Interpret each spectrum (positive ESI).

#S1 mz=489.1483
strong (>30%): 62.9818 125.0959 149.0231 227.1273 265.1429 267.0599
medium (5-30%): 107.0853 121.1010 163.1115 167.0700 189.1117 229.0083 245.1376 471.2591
By mass alone: 163.1115 C11H15O+, 125.0959 C8H13O+, 121.1010 C9H13+, 107.0853 C8H11+. Retention 285 s.

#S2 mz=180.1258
strong (>30%): 135.0680 [C4H12N2OP+ (C2H7N lost)] 153.0785 180.1257 [C6H19N3OP+ precursor]
medium (5-30%): 56.9650 116.0018 121.1010 171.0648
weak (<5%): 57.0337 93.0697 97.9912 107.0854 139.9813 147.0439 163.0750
[M+H]+ of C6H18N3OP, probably Hexamethylphosphoramide, CN(C)P(=O)(N(C)C)N(C)C. Class: Organic phosphoric acids and derivatives. Retention 168 s.
Candidates for C6H18N3OP [M+H]+, with the chance of each: Hexamethylphosphoramide, CN(C)P(=O)(N(C)C)N(C)C, p=0.89; other, p=0.11

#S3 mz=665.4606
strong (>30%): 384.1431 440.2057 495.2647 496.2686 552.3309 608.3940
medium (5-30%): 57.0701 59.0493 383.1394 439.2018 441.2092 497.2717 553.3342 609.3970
Tentative composition C42H64O4P+. What was isolated is the M+2 isotope of that ion. Retention 676 s.

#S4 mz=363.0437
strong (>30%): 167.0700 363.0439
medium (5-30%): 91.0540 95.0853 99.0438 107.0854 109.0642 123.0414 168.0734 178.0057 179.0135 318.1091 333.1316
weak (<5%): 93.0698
Tentative composition C19H10F2NaO4+. Another ion of the same compound would help confirm this. Retention 294 s.

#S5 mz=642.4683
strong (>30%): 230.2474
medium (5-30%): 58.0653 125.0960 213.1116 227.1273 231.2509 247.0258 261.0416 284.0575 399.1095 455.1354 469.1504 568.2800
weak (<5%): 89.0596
By mass alone: 125.0960 C8H13O+, 58.0653 C3H8N+. Retention 335 s.

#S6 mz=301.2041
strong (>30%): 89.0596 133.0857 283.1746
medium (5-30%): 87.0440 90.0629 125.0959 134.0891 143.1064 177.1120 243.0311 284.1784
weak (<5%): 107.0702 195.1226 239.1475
Tentatively Hexaethylene glycol, OCCOCCOCCOCCOCCOCCO (C12H26O7, [M+NH4]+). What was isolated is the M+1 isotope of that ion. Retention 50 s.

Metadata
Source given for the study: built environment
Acquired on: Q Exactive
Study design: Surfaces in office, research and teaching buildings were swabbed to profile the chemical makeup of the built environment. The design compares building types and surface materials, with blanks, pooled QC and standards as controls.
Method: C18 positive ESI Q Exactive Plus
Material: linoleum surface swab
Surface location: floor_Lab
Setting: research building
Extract: 50% ethanol
Data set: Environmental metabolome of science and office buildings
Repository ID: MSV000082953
